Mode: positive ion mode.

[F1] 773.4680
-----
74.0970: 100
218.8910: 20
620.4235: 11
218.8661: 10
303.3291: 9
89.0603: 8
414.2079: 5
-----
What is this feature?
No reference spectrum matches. No confident formula. Small ions: 89.0603 C4H9O2+, 74.0970 C4H12N+. RT 248 s.

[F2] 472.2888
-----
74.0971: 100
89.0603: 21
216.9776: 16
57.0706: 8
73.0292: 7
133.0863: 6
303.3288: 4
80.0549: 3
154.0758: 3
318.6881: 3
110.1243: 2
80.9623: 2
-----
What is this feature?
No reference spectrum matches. No confident formula. Small ions: 133.0863 C6H13O3+, 89.0603 C4H9O2+, 74.0971 C4H12N+. Commonly read as 89.0603 (polyethylene glycol unit), though other structures fit. RT 321 s.

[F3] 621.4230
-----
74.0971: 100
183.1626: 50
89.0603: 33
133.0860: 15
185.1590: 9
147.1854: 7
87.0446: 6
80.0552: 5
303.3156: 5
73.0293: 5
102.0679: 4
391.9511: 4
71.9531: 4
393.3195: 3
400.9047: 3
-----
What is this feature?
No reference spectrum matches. No confident formula. Small ions: 133.0860 C6H13O3+, 89.0603 C4H9O2+, 87.0446 C4H7O2+, 74.0971 C4H12N+. Commonly read as 89.0603 (polyethylene glycol unit), though other structures fit. RT 350 s.

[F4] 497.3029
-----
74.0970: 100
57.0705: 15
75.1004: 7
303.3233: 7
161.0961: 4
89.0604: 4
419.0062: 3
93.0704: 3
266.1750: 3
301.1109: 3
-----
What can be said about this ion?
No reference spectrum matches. No confident formula. Small ions: 74.0970 C4H12N+, 57.0705 C4H9+. RT 294 s.

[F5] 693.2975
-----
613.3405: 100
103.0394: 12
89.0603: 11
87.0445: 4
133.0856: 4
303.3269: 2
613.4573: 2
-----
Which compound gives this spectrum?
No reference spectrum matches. No confident formula. Small ions: 103.0394 C4H7O3+, 89.0603 C4H9O2+. RT 258 s.

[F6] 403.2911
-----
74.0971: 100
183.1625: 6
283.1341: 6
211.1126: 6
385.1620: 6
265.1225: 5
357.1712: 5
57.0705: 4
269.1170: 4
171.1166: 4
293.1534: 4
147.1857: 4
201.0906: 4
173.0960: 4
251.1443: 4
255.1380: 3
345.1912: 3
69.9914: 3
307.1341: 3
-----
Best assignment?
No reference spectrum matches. Ranked ion formulas (unconfirmed): C19H39N4O5+ (40% of fragment height). Small ions: 74.0971 C4H12N+. RT 328 s.

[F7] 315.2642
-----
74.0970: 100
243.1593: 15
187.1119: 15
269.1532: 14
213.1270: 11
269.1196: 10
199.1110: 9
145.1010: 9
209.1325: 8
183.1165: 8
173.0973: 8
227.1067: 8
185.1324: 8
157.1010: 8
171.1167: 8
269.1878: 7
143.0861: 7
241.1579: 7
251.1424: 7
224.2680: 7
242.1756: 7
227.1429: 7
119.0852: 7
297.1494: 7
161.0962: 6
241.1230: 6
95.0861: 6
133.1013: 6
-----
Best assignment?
Ion formula probably C17H35N2O3+. This spectrum alone may not be enough to confirm it. RT 344 s.
Ranked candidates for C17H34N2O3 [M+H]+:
2-[3-(decanoylamino)propyl-dimethylazaniumyl]acetate, CCCCCCCCCC(=O)NCCC[N+](C)(C)CC(=O)[O-], p=33%
none of these, p=67%
Peaks:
74.0970 C4H12N+
95.0861 C7H11+
119.0852 C9H11+
133.1013 C10H13+
143.0861 C11H11+
145.1010 C11H13+
157.1010 C12H13+
161.0962 C11H13O+
171.1167 C13H15+
173.0973 C12H13O+
242.1756 C13H24NO3+ (loss of C4H11N)

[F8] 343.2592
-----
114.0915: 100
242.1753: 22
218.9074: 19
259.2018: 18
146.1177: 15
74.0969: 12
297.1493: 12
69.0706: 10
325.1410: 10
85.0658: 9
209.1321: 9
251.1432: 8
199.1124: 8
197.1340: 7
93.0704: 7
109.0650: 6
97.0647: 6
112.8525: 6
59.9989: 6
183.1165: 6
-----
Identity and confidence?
C18H35N2O4+; most likely C18H34N2O4 as [M+H]+. No structure assigned. RT 370 s.
Ranked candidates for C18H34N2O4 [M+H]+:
CC(=O)NCCCCNC(=O)CCCCCCCCCCC(=O)O (in silico), p=14%
none of these, p=86%
Peaks:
69.0706 C5H9+
74.0969 C4H12N+
85.0658 C5H9O+
93.0704 C7H9+
97.0647 C6H9O+
109.0650 C7H9O+
114.0915 C6H12NO+
146.1177 C7H16NO2+
183.1165 C14H15+
197.1340 C15H17+
242.1753 C13H24NO3+
259.2018 C13H27N2O3+ (loss of C5H8O)

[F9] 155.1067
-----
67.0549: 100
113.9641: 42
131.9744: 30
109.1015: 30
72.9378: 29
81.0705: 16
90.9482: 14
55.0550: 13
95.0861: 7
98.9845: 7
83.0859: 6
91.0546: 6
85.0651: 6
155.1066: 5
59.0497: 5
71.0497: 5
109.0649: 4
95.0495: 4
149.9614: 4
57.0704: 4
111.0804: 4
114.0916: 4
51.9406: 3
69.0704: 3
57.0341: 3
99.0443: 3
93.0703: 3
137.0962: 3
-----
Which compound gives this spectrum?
C9H15O2+; most likely C9H14O2 as [M+H]+. No structure assigned. RT 302 s.
Peaks:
55.0550 C4H7+
59.0497 C3H7O+ (loss of C6H8O)
67.0549 C5H7+ (loss of C4H8O2)
71.0497 C4H7O+ (loss of C5H8O)
81.0705 C6H9+ (loss of C3H6O2)
83.0859 C6H11+ (loss of C3H4O2)
85.0651 C5H9O+ (loss of C4H6O)
91.0546 C7H7+ (loss of C2H8O2)
95.0495 C6H7O+ (loss of C3H8O)
95.0861 C7H11+ (loss of C2H4O2)
109.0649 C7H9O+ (loss of C2H6O)
109.1015 C8H13+ (loss of CH2O2)
155.1066 C9H15O2+ (precursor)

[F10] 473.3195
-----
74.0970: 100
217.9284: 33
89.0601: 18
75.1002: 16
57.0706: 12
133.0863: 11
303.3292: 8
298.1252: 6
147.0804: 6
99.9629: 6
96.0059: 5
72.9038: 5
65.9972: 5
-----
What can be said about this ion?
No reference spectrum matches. No confident formula. Small ions: 147.0804 C10H11O+, 133.0863 C6H13O3+, 89.0601 C4H9O2+, 74.0970 C4H12N+. Commonly read as 89.0601 (polyethylene glycol unit), though other structures fit. RT 309 s.

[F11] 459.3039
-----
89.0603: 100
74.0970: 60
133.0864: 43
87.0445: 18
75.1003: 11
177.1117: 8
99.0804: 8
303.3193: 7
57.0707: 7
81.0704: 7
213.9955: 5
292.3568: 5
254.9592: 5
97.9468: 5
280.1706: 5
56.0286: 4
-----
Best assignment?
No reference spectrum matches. Ranked ion formulas (unconfirmed): C21H44N2NaO7+ (58% of fragment height). Small ions: 133.0864 C6H13O3+, 99.0804 C6H11O+, 89.0603 C4H9O2+, 87.0445 C4H7O2+, 81.0704 C6H9+, 74.0970 C4H12N+. Commonly read as 133.0864 (polyethylene glycol unit), 89.0603 (polyethylene glycol unit), though other structures fit. RT 330 s.

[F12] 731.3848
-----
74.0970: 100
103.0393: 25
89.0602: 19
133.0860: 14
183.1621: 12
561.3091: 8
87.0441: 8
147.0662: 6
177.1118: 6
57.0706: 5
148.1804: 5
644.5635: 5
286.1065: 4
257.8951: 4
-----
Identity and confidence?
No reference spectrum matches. No confident formula. Small ions: 133.0860 C6H13O3+, 103.0393 C4H7O3+, 89.0602 C4H9O2+, 87.0441 C4H7O2+, 74.0970 C4H12N+. Commonly read as 89.0602 (polyethylene glycol unit), though other structures fit. RT 256 s.

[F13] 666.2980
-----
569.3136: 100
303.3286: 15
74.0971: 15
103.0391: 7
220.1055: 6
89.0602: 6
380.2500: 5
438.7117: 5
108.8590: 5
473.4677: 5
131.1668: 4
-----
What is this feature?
Ion formula probably C24H53NNaO16S+. Another ion of the same compound would help confirm this. RT 248 s.

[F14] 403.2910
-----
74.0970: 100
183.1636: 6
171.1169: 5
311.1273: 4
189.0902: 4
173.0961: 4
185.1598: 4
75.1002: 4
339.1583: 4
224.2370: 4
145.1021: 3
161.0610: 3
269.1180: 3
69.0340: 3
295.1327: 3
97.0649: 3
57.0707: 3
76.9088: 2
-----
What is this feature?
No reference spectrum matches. Ranked ion formulas (unconfirmed): C19H39N4O5+ (46% of fragment height). Small ions: 74.0970 C4H12N+. RT 282 s.

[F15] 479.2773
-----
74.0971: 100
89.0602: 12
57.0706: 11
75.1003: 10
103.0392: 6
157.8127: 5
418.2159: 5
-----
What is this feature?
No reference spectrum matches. No confident formula. Small ions: 103.0392 C4H7O3+, 89.0602 C4H9O2+. RT 299 s.

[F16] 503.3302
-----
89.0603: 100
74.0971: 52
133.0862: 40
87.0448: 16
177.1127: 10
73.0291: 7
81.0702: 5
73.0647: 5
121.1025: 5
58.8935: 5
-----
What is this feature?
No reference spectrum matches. Ranked ion formulas (unconfirmed): C23H48N2NaO8+ (90% of fragment height). Small ions: 133.0862 C6H13O3+, 89.0603 C4H9O2+, 87.0448 C4H7O2+, 81.0702 C6H9+, 74.0971 C4H12N+, 73.0647 C4H9O+, 73.0291 C3H5O2+. Commonly read as 133.0862 (polyethylene glycol unit), 89.0603 (polyethylene glycol unit), though other structures fit. RT 336 s.

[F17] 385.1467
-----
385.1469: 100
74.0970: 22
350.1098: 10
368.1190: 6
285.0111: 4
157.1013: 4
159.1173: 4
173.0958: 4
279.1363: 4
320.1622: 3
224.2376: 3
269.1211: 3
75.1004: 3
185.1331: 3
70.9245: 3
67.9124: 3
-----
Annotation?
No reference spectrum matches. No confident formula. Losses from the precursor: H2O + NH3 to 350.1098. Small ions: 159.1173 C12H15+, 157.1013 C12H13+, 74.0970 C4H12N+. RT 298 s.

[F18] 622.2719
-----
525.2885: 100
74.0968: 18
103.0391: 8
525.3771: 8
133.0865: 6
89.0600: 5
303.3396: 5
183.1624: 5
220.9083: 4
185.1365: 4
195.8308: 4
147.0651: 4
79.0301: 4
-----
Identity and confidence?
Ion formula probably C22H49NNaO15S+. Another ion of the same compound would help confirm this. RT 234 s.
Peaks:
74.0968 C4H12N+
89.0600 C4H9O2+
103.0391 C4H7O3+
133.0865 C6H13O3+
147.0651 C6H11O4+
185.1365 C11H21S+
525.2885 C22H46NaO12+ (loss of H3NO3S)

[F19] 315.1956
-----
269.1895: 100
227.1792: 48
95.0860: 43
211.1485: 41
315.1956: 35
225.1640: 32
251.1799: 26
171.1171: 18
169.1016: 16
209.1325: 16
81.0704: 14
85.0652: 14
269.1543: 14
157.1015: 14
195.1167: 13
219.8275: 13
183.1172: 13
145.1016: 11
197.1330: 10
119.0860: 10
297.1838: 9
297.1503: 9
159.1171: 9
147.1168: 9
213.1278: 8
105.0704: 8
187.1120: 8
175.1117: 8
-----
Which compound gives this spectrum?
Ion formula C20H27O3+; adduct and structure open. RT 369 s.
Peaks:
81.0704 C6H9+
85.0652 C5H9O+
95.0860 C7H11+
105.0704 C8H9+
119.0860 C9H11+
145.1016 C11H13+
147.1168 C11H15+
157.1015 C12H13+
159.1171 C12H15+
169.1016 C13H13+
171.1171 C13H15+
175.1117 C12H15O+
183.1172 C14H15+
187.1120 C13H15O+
195.1167 C15H15+
197.1330 C15H17+
209.1325 C16H17+
211.1485 C16H19+
213.1278 C15H17O+
225.1640 C17H21+ (loss of C3H6O3)
227.1792 C17H23+ (loss of C3H4O3)
251.1799 C19H23+ (loss of CH2O2 + H2O)
269.1543 C18H21O2+ (loss of C2H6O)
315.1956 C20H27O3+ (precursor)

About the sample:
Source given for the study: environmental samples
Acquired on: Q Exactive HF
Preparation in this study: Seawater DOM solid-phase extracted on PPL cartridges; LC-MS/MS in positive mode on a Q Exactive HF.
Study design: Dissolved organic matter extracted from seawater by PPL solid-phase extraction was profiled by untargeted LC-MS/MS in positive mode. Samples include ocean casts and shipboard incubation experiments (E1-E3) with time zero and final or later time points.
Run details: extract: PPL solid-phase extraction; material: seawater dissolved organic matter; method: LC-MS/MS positive mode, Q Exactive HF; setting: incubation experiment E1
Project: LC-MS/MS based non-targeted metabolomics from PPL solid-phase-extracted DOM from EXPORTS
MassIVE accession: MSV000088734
